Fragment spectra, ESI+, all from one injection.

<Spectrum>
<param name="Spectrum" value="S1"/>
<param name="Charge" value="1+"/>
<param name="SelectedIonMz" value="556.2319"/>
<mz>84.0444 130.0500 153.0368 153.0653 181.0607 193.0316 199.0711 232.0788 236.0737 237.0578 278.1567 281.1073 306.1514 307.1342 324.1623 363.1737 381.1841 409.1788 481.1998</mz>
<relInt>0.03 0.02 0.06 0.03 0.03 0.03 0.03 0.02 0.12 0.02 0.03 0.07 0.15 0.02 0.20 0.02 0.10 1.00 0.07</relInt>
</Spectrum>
Tentative composition C25H38N3O9S+. Confidence 0.53. Retention time: 231 s.
Peak assignments: m/z 481.1998 C23H33N2O7S+; m/z 409.1788 C20H29N2O5S+; m/z 381.1841 C19H29N2O4S+; m/z 324.1623 C17H26NO3S+; m/z 306.1514 C17H24NO2S+; m/z 281.1073 C20H13N2+; m/z 236.0737 C12H14NO2S+; m/z 153.0368 C8H9OS+

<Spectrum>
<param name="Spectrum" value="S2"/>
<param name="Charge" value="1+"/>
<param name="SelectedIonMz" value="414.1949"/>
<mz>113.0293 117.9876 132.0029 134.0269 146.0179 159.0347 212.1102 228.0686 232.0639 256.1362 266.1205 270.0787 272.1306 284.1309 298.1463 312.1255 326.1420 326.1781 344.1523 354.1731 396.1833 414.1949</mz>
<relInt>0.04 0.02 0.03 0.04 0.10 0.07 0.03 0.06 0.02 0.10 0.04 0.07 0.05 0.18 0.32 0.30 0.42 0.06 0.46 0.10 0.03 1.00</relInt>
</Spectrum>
Precursor loses C2H4O2 to 354.1731. Candidate ion formulas, none certain: C20H32NO6S+ (score 0.84, explains 100%). The first would be C20H31NO6S as [M+H]+. Assuming C20H32NO6S+: peaks explained: 396.1833 C20H30NO5S+, 354.1731 C18H28NO4S+, 344.1523 C16H26NO5S+, 326.1781 C17H28NO3S+, 326.1420 C16H24NO4S+, 312.1255 C15H22NO4S+, 298.1463 C15H24NO3S+, 284.1309 C14H22NO3S+, 272.1306 C13H22NO3S+, 270.0787 C12H16NO4S+, 266.1205 C14H20NO2S+, 256.1362 C13H22NO2S+, 232.0639 C9H14NO4S+, 228.0686 C10H14NO3S+, 212.1102 C11H18NOS+, 134.0269 C4H8NO2S+. Retention time: 232 s.

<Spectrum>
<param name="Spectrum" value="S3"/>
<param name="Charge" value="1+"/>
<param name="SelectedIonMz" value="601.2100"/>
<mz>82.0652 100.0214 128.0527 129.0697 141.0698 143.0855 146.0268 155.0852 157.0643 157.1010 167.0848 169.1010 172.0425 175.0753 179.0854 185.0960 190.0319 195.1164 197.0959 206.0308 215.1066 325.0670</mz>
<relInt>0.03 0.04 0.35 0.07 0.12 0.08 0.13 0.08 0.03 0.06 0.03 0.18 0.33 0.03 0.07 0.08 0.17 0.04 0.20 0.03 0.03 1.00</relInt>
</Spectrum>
By mass alone: 169.1010 C13H13+, 157.1010 C12H13+, 155.0852 C12H11+, 143.0855 C11H11+, 141.0698 C11H9+, 129.0697 C10H9+. Retention time: 233 s.

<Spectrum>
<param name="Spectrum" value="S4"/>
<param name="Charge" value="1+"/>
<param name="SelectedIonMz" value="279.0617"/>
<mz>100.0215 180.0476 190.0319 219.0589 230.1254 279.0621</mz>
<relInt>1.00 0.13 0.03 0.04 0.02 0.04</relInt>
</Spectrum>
Tentative composition C13H15N2OS2+. Confidence 0.61. Retention time: 235 s.
Peak assignments: m/z 279.0621 precursor; m/z 219.0589 C11H11N2OS+; m/z 180.0476 C9H10NOS+; m/z 100.0215 C4H6NS+

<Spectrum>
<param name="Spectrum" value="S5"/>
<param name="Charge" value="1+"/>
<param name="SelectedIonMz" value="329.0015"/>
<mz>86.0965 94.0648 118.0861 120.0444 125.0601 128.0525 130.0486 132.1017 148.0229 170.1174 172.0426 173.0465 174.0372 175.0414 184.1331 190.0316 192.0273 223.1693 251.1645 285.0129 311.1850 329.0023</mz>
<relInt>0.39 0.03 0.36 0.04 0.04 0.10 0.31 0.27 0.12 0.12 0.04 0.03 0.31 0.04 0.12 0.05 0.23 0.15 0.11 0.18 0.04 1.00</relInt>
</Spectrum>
The ion is C13H10N2NaO3S2+. Another ion of the same compound would help confirm this. Retention time: 237 s.

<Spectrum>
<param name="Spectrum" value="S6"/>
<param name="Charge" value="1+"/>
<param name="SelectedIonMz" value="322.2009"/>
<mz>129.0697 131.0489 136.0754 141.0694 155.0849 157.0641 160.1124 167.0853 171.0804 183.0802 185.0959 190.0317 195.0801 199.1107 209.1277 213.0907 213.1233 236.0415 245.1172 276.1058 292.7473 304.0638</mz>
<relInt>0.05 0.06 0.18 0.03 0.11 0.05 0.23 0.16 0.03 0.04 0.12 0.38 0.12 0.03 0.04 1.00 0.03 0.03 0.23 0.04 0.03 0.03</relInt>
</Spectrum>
Tentative composition C18H28NO4+. Much of the strong signal is not assigned to this ion. Retention time: 238 s.

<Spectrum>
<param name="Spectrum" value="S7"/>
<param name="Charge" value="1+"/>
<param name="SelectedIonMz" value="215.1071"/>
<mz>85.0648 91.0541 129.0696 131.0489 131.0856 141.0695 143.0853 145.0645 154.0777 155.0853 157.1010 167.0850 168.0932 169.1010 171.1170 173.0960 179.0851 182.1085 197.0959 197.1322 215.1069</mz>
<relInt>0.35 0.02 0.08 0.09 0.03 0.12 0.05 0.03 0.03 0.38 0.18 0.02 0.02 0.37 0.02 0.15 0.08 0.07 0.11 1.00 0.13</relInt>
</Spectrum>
Tentative composition C14H15O2+. Confidence 0.69. Retention time: 238 s.
Peak assignments: m/z 215.1069 precursor; m/z 197.0959 C14H13O+; m/z 179.0851 C14H11+; m/z 173.0960 C12H13O+; m/z 169.1010 C13H13+; m/z 157.1010 C12H13+; m/z 155.0853 C12H11+; m/z 143.0853 C11H11+; m/z 141.0695 C11H9+; m/z 131.0489 C9H7O+; m/z 129.0696 C10H9+; m/z 85.0648 C5H9O+

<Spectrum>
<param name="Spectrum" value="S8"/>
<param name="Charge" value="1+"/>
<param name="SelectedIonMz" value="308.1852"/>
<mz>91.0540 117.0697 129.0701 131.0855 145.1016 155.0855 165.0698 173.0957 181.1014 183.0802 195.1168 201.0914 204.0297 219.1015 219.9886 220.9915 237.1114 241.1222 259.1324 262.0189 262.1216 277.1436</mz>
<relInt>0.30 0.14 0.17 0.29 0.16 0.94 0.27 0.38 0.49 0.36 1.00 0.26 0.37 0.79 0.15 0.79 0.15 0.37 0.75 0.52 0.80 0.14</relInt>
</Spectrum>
Likely formula C17H22O4 ([M+NH4]+, ion C17H26NO4+). Confidence 0.76. Retention time: 242 s.
Peak assignments: m/z 277.1436 C16H21O4+; m/z 259.1324 C16H19O3+; m/z 241.1222 C16H17O2+; m/z 237.1114 C13H17O4+; m/z 219.1015 C13H15O3+; m/z 195.1168 C15H15+; m/z 181.1014 C14H13+; m/z 173.0957 C12H13O+; m/z 165.0698 C13H9+; m/z 155.0855 C12H11+; m/z 145.1016 C11H13+; m/z 131.0855 C10H11+; m/z 129.0701 C10H9+; m/z 117.0697 C9H9+; m/z 91.0540 C7H7+

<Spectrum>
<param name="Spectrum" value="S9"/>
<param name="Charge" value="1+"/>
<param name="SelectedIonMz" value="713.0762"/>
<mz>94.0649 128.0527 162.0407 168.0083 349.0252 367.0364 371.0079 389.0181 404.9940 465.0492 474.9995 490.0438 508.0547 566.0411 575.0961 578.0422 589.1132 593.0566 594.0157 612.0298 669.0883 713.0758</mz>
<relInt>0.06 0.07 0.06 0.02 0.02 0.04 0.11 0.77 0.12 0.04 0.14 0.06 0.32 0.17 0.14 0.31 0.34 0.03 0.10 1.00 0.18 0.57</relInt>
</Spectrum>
Precursor loses CO2 to 669.0883. By mass alone: 94.0649 C6H8N+. Candidate ion formulas, none certain: C27H25N2O19S+ (score 0.23, explains 97%). Retention time: 246 s.

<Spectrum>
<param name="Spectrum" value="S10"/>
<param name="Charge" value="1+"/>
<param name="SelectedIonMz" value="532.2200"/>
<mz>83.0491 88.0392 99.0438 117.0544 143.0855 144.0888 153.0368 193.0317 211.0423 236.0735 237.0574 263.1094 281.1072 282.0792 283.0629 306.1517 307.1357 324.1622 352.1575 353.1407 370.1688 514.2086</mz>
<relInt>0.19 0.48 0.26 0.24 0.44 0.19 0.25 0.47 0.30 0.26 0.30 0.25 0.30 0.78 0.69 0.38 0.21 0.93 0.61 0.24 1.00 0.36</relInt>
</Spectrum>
Likely formula C24H37NO10S ([M+H]+, ion C24H38NO10S+). Confidence 0.72. Retention time: 247 s.
Peak assignments: m/z 514.2086 C24H36NO9S+; m/z 370.1688 C18H28NO5S+; m/z 353.1407 C18H25O5S+; m/z 352.1575 C18H26NO4S+; m/z 324.1622 C17H26NO3S+; m/z 307.1357 C17H23O3S+; m/z 306.1517 C17H24NO2S+; m/z 283.0629 C13H15O5S+; m/z 282.0792 C13H16NO4S+; m/z 281.1072 C14H19NO3S+•; m/z 263.1094 C15H19O2S+; m/z 237.0574 C12H13O3S+; m/z 236.0735 C12H14NO2S+; m/z 211.0423 C10H11O3S+; m/z 193.0317 C10H9O2S+; m/z 153.0368 C8H9OS+; m/z 143.0855 C11H11+; m/z 117.0544 C5H9O3+; m/z 99.0438 C5H7O2+; m/z 88.0392 C3H6NO2+; m/z 83.0491 C5H7O+

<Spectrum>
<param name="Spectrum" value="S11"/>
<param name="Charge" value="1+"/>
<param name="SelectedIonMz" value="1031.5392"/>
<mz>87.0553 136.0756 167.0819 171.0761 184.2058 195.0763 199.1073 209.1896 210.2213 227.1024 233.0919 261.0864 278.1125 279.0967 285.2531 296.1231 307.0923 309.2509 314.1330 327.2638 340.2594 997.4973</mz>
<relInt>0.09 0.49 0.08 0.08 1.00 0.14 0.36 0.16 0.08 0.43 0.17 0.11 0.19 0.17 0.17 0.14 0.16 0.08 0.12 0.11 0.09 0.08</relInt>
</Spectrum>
Tentatively CCCCCCCCCCCC1CC(=O)NC(CC(=O)O)C(=O)NC(Cc2ccc(O)cc2)C(=O)NC(CC(N)=O)C(=O)N2CCCC2C(=O)NC(CCC(N)=O)C(=O)NC(CO)C(=O)NC(C(C)O)C(=O)N1 or a related isomer (C48H74N10O15, [M+H]+). Confidence 0.51. Retention time: 248 s.
Peak assignments: m/z 997.4973 C47H69N10O14+; m/z 340.2594 C18H34N3O3+; m/z 327.2638 C18H35N2O3+; m/z 296.1231 C13H18N3O5+; m/z 285.2531 C16H33N2O2+; m/z 279.0967 C13H15N2O5+; m/z 278.1125 C13H16N3O4+; m/z 261.0864 C13H13N2O4+; m/z 233.0919 C12H13N2O3+; m/z 227.1024 C10H15N2O4+; m/z 210.2213 C14H28N+; m/z 209.1896 C14H25O+; m/z 199.1073 C9H15N2O3+; m/z 195.0763 C9H11N2O3+; m/z 184.2058 C12H26N+; m/z 171.0761 C7H11N2O3+; m/z 167.0819 C8H11N2O2+; m/z 136.0756 C8H10NO+; m/z 87.0553 C3H7N2O+

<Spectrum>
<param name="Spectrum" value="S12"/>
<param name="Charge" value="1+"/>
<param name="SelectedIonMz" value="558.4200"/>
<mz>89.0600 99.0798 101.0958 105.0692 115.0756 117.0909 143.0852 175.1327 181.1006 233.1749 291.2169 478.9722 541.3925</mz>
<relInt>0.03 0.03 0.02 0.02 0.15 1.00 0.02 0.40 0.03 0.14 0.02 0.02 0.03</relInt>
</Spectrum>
Tentatively PPG (9), CC(O)COC(C)COC(C)COC(C)COC(C)COC(C)COC(C)COC(C)COC(C)CO (C27H56O10, [M+NH4]+). Confidence 0.67. Retention time: 249 s.
Peak assignments: m/z 233.1749 C12H25O4+; m/z 175.1327 C9H19O3+; m/z 117.0909 C6H13O2+; m/z 115.0756 C6H11O2+
Chance of each structure for C27H56O10 [M+NH4]+: PPG (9), CC(O)COC(C)COC(C)COC(C)COC(C)COC(C)COC(C)COC(C)COC(C)CO, p=67%; something else, p=33%

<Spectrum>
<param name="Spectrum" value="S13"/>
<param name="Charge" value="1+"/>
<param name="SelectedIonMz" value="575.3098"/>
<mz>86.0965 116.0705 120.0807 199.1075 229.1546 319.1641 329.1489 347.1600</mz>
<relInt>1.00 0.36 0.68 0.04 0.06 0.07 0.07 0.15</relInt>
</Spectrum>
By mass alone: 120.0807 C8H10N+, 116.0705 C5H10NO2+, 86.0965 C5H12N+. Retention time: 250 s.

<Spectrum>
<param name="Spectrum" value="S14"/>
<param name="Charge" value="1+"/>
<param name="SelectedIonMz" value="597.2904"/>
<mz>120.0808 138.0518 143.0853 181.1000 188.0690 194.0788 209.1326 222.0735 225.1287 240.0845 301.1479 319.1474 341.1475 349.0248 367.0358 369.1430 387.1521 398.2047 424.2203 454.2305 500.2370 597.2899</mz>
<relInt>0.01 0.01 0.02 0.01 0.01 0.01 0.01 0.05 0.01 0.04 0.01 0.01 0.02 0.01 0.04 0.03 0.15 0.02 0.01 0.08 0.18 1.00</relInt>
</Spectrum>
By mass alone: 143.0853 C11H11+, 120.0808 C8H10N+. Retention time: 250 s.

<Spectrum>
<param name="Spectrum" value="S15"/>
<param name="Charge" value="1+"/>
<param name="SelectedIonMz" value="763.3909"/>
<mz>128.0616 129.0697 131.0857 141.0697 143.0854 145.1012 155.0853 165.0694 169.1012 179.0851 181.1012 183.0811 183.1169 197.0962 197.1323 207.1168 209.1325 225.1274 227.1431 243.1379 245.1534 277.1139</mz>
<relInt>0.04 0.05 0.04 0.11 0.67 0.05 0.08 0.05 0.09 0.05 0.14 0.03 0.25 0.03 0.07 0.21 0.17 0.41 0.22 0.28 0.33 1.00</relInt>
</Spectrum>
By mass alone: 169.1012 C13H13+, 155.0853 C12H11+, 145.1012 C11H13+, 143.0854 C11H11+, 141.0697 C11H9+. Retention time: 251 s.

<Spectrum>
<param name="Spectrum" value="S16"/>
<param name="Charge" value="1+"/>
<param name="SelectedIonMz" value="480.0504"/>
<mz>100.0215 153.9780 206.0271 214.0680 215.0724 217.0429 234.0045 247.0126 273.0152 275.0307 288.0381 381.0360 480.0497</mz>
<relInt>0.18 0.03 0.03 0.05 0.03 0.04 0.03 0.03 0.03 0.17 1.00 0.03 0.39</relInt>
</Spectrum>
Not annotated. Retention time: 253 s.

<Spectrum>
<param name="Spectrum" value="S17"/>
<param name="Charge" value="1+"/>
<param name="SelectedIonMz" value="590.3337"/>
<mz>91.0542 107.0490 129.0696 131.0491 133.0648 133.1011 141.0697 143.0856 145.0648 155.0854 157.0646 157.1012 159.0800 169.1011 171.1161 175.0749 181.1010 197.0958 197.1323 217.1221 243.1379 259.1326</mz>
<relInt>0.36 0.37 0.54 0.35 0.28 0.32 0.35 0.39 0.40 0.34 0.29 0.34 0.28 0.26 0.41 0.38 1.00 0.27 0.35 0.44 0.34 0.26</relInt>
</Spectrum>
Likely formula C32H44O9 ([M+NH4]+, ion C32H48NO9+). Confidence 0.83. Retention time: 254 s.
Peak assignments: m/z 259.1326 C16H19O3+; m/z 243.1379 C16H19O2+; m/z 217.1221 C14H17O2+; m/z 197.1323 C15H17+; m/z 197.0958 C14H13O+; m/z 181.1010 C14H13+; m/z 175.0749 C11H11O2+; m/z 171.1161 C13H15+; m/z 169.1011 C13H13+; m/z 159.0800 C11H11O+; m/z 157.1012 C12H13+; m/z 157.0646 C11H9O+; m/z 155.0854 C12H11+; m/z 145.0648 C10H9O+; m/z 143.0856 C11H11+; m/z 141.0697 C11H9+; m/z 133.1011 C10H13+; m/z 133.0648 C9H9O+; m/z 131.0491 C9H7O+; m/z 129.0696 C10H9+; m/z 107.0490 C7H7O+; m/z 91.0542 C7H7+

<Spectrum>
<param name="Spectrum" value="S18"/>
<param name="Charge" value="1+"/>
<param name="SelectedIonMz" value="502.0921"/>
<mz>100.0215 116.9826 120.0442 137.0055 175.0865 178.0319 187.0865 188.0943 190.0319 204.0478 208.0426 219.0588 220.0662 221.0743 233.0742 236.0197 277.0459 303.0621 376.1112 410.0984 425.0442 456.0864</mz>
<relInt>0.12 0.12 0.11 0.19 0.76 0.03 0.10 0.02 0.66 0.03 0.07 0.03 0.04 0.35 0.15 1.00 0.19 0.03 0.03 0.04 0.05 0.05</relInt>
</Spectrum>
Candidate ion formulas, none certain: C22H20N3O9S+ (score 0.11, explains 95%). Retention time: 254 s.

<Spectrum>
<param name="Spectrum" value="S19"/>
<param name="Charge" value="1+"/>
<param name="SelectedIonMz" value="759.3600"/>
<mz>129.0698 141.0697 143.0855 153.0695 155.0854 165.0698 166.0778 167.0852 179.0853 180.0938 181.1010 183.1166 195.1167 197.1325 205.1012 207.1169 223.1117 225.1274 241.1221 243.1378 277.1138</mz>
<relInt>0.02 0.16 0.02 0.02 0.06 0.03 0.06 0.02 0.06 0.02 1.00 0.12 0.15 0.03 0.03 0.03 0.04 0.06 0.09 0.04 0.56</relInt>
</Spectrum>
By mass alone: 155.0854 C12H11+, 141.0697 C11H9+. Retention time: 254 s.

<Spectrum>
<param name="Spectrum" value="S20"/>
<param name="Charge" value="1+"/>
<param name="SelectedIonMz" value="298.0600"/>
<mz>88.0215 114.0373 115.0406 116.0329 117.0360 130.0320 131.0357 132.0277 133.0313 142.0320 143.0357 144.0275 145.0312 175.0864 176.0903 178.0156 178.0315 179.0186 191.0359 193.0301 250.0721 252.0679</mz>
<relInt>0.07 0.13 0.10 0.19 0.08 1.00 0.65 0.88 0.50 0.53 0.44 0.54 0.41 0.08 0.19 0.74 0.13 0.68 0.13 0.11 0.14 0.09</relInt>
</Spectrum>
No annotation. Retention time: 255 s.

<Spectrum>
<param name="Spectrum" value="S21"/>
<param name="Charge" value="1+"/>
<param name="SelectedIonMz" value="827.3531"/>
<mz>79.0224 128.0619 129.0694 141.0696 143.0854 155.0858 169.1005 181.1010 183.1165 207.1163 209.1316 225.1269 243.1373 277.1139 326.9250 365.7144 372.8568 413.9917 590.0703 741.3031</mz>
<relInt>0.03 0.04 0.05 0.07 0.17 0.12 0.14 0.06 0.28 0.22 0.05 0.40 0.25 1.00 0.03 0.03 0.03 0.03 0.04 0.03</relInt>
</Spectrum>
By mass alone: 169.1005 C13H13+, 155.0858 C12H11+, 143.0854 C11H11+, 141.0696 C11H9+. Retention time: 256 s.

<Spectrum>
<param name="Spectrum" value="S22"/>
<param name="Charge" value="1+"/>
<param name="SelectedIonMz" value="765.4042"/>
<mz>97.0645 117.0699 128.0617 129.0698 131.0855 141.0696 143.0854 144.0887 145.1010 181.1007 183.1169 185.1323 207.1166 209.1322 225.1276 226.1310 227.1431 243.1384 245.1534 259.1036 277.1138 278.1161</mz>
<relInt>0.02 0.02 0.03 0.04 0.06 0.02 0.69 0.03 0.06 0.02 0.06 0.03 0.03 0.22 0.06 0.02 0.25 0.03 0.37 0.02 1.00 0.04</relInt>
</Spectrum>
By mass alone: 145.1010 C11H13+, 143.0854 C11H11+, 131.0855 C10H11+. Retention time: 256 s.

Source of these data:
Organism: Pseudomonas
Acquired on: Q Exactive
Preparation in this study: Crude Pseudomonas extract fractionated by SPE (20-100%) and numbered chromatographic fractions; LC-MS/MS on a Q Exactive.
Fraction: 5
Dataset: Fractions Pseudomonas
Tags: Bioactivity guided fractionation
